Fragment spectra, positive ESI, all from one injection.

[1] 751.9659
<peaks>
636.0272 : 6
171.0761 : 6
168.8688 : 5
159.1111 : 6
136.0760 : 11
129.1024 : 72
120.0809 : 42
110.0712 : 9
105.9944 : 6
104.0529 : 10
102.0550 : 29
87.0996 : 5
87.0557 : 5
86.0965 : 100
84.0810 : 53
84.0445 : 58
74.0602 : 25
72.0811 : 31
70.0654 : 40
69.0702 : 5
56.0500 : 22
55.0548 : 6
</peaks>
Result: Low-mass fragments fit 171.0761 C7H11N2O3+, 136.0760 C8H10NO+, 129.1024 C6H13N2O+, 120.0809 C8H10N+, 110.0712 C5H8N3+, 102.0550 C4H8NO2+, 87.0557 C3H7N2O+, 86.0965 C5H12N+, 84.0810 C5H10N+, 84.0445 C4H6NO+, 74.0602 C3H8NO+, 72.0811 C4H10N+, 70.0654 C4H8N+, 69.0702 C5H9+, 56.0500 C3H6N+, 55.0548 C4H7+. RT 5.1 min.

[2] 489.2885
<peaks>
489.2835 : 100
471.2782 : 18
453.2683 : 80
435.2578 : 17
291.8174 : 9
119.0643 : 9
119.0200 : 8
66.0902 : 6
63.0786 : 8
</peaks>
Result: Precursor loses H2O to 471.2782, 2 H2O to 453.2683, 3 H2O to 435.2578. Ranked ion formulas (unconfirmed): C26H41N4O3S+ 0.15. RT 5.1 min.

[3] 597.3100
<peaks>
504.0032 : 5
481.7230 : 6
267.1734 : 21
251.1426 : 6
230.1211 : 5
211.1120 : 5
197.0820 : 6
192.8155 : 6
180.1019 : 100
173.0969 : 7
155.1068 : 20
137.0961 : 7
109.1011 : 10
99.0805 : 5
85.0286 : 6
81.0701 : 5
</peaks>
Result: Low-mass fragments fit 155.1068 C9H15O2+, 137.0961 C9H13O+, 109.1011 C8H13+, 99.0805 C6H11O+, 85.0286 C4H5O2+, 81.0701 C6H9+. RT 5.1 min.

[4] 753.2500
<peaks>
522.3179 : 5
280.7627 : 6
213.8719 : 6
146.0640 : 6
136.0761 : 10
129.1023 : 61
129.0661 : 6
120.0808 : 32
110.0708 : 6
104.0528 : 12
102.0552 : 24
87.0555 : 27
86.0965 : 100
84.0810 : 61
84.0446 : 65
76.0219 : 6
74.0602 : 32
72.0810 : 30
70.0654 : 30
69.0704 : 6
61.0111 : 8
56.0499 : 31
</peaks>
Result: Low-mass fragments fit 136.0761 C8H10NO+, 129.1023 C6H13N2O+, 129.0661 C5H9N2O2+, 120.0808 C8H10N+, 110.0708 C5H8N3+, 102.0552 C4H8NO2+, 87.0555 C3H7N2O+, 86.0965 C5H12N+, 84.0810 C5H10N+, 84.0446 C4H6NO+, 74.0602 C3H8NO+, 72.0810 C4H10N+, 70.0654 C4H8N+, 69.0704 C5H9+, 56.0499 C3H6N+. RT 5.2 min.

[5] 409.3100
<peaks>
409.3109 : 100 = C28H41O2+ (precursor)
335.2733 : 12 = C25H35+ loss of C3H6O2
282.2361 : 9
255.2109 : 35 = C19H27+ loss of C9H14O2
253.1940 : 33
215.1804 : 12 = C16H23+ loss of C12H18O2
213.1647 : 13 = C16H21+ loss of C12H20O2
173.1336 : 13 = C13H17+
161.1339 : 9
159.1168 : 15 = C12H15+
157.1013 : 13 = C12H13+
149.1319 : 9 = C11H17+
147.1169 : 13 = C11H15+
145.1014 : 13 = C11H13+
143.0854 : 9 = C11H11+
135.1167 : 15 = C10H15+
121.1011 : 31 = C9H13+
109.1014 : 28 = C8H13+
107.0856 : 9 = C8H11+
95.0855 : 29 = C7H11+
91.0542 : 9 = C7H7+
81.0701 : 23 = C6H9+
</peaks>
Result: Best ion formula, uncertain: C28H41O2+. The call may need more than this one scan. RT 5.3 min.

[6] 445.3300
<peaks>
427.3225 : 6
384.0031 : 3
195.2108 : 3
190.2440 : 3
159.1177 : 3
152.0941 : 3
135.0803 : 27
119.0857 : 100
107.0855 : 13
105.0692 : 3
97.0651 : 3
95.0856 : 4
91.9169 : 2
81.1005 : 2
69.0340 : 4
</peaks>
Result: Ranked ion formulas (unconfirmed): C28H45O4+ 0.89. If C28H45O4+: main product ions: 427.3225 C28H43O3+, 135.0803 C9H11O+, 119.0857 C9H11+, 107.0855 C8H11+, 95.0856 C7H11+, 69.0340 C4H5O+. RT 5.5 min.

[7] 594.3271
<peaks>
425.7977 : 7
341.6947 : 7
263.2021 : 8
217.0865 : 23 = C13H13O3+
205.1231 : 27 = C13H17O2+
194.8564 : 6
191.1064 : 63 = C12H15O2+
175.0760 : 25 = C11H11O2+
151.0754 : 100 = C9H11O2+
52.9535 : 5
51.0181 : 4
</peaks>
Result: Likely formula C31H44O10 ([M+NH4]+, ion C31H48NO10+). This scan alone may not settle the call. RT 5.6 min.

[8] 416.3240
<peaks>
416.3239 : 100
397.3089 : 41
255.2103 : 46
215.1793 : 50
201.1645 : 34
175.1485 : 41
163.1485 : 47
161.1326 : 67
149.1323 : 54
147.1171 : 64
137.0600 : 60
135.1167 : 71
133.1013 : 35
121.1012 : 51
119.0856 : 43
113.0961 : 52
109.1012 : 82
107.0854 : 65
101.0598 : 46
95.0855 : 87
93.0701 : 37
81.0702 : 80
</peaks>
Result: Best ion formula, uncertain: C27H43O3+. The selected precursor is its M+1 isotope peak. RT 5.9 min.

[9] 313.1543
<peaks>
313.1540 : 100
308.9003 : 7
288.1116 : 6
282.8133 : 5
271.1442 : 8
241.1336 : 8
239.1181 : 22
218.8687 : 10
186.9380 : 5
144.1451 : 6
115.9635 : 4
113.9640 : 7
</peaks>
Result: [M+H]+ of C18H20N2O3; best candidate, uncertain: CCOC(=O)c1ncc2[nH]c3cccc(OC(C)C)c3c2c1C. RT 6.7 min.

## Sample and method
Species: Mus musculus
Acquired on: Q Exactive
Method: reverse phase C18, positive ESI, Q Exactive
Material: gallbladder
Extract: methanol-water (1:1)
Dataset: ABX 3D Mouse Plates 1-16
Tags: 3DMouse
